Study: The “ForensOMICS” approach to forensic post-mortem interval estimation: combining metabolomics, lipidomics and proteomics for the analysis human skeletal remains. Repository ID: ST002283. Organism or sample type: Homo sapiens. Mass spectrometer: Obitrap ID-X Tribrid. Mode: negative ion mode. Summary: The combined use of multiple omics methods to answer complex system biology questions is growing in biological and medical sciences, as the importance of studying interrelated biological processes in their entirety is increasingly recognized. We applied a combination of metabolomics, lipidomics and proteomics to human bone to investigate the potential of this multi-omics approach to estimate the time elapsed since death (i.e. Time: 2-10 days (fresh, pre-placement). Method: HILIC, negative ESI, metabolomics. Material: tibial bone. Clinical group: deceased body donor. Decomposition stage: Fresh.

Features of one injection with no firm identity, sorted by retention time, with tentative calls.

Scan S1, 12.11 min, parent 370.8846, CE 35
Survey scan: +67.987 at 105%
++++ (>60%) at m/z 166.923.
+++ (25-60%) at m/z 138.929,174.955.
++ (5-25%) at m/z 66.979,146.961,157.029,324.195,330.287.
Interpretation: Likely inorganic or metal-containing ion.

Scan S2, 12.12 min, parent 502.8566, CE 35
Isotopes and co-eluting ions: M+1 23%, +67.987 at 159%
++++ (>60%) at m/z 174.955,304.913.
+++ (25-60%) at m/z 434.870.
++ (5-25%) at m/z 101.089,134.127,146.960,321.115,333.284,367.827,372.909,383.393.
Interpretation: Likely inorganic or metal-containing ion.

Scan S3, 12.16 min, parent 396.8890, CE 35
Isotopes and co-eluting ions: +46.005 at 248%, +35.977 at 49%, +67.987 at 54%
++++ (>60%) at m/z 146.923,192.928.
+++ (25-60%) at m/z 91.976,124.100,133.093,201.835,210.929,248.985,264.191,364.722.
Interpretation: Likely inorganic or metal-containing ion.

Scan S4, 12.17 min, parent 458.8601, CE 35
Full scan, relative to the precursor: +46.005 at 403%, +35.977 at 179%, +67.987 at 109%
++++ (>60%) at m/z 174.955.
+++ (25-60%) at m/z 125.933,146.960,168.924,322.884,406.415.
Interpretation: Likely inorganic or metal-containing ion.

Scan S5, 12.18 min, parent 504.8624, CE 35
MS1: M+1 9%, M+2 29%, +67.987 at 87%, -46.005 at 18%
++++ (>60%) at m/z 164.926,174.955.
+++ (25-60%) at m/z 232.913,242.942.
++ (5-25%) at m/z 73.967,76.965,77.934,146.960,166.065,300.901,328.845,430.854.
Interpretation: Likely inorganic or metal-containing ion.

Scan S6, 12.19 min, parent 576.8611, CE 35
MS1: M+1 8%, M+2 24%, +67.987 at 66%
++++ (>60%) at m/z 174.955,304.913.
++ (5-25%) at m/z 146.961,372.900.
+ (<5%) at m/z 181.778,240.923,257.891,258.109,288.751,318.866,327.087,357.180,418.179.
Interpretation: Likely inorganic or metal-containing ion.

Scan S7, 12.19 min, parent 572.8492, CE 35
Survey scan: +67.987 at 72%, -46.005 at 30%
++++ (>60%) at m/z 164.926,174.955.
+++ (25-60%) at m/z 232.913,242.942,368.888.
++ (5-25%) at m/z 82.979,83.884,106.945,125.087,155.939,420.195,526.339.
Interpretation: Likely inorganic or metal-containing ion.

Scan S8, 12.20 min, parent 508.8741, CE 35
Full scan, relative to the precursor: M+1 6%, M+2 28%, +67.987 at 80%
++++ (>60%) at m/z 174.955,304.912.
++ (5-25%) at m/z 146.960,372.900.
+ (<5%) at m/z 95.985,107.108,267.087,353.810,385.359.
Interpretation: Likely inorganic or metal-containing ion.

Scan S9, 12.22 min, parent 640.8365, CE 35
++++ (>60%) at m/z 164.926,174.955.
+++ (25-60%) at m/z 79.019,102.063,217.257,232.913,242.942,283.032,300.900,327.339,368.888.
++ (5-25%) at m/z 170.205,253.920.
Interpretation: Likely inorganic or metal-containing ion. The spectrum may be mixed.

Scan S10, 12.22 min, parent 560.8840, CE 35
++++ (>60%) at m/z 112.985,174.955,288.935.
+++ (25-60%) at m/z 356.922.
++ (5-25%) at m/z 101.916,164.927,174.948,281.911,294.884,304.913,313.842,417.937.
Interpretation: Likely inorganic or metal-containing ion. The spectrum may be mixed.

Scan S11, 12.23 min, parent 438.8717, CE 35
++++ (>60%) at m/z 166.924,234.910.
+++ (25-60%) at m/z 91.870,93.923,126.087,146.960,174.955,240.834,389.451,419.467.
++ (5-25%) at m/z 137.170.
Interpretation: Likely inorganic or metal-containing ion. The spectrum may be mixed.

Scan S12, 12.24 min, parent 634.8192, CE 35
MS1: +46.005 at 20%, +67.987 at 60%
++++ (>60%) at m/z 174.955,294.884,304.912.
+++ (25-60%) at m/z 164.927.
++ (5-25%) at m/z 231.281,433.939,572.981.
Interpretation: Likely inorganic or metal-containing ion.

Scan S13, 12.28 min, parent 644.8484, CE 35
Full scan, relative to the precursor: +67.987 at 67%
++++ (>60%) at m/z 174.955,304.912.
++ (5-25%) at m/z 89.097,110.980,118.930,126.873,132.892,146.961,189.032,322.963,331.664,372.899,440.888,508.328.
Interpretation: Likely inorganic or metal-containing ion.

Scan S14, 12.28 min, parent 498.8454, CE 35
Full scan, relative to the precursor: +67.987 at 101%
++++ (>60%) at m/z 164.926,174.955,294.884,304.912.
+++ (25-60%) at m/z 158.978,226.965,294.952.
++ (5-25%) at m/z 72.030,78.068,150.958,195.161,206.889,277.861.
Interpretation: Likely inorganic or metal-containing ion.

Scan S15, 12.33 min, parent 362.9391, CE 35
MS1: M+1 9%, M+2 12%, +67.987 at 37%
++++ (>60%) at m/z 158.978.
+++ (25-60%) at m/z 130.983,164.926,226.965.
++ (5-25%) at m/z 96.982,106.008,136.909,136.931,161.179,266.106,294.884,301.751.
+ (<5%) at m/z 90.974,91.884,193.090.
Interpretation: Likely inorganic or metal-containing ion.

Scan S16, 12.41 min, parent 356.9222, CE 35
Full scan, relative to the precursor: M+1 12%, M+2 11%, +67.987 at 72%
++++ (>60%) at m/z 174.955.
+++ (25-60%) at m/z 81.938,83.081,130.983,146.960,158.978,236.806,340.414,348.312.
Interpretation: Likely inorganic or metal-containing ion.

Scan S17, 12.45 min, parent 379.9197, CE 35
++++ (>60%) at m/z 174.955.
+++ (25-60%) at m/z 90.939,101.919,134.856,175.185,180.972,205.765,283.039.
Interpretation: Likely inorganic or metal-containing ion. The spectrum may be mixed.

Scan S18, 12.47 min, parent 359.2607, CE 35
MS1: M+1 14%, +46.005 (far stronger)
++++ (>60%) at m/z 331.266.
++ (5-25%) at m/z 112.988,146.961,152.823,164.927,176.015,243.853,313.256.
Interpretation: Neutral losses: CO to 331.266, CH2O2 to 313.256. Ranked ion formulas (unconfirmed): C23H35O3-, score 0.30.

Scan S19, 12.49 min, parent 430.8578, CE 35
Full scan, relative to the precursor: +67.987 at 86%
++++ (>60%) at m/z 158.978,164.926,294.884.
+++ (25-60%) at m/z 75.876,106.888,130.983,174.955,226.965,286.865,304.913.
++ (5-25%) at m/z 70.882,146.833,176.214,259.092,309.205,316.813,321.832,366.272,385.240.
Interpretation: Likely inorganic or metal-containing ion.
